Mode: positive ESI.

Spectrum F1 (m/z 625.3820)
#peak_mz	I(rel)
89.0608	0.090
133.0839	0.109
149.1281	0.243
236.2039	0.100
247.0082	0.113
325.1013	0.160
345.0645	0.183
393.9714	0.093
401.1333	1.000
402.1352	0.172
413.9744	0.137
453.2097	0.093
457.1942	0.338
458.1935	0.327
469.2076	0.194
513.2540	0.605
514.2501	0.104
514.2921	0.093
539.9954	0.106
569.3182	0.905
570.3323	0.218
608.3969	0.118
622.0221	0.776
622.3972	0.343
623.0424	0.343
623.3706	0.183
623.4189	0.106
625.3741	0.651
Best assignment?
Mass differences fit C4H8 to 569.3182. Small ions: 149.1281 C6H17N2O2+. RT = 524 s

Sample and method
Acquired on: maXis
Run type: blank
Dataset: AMG 500 09202016
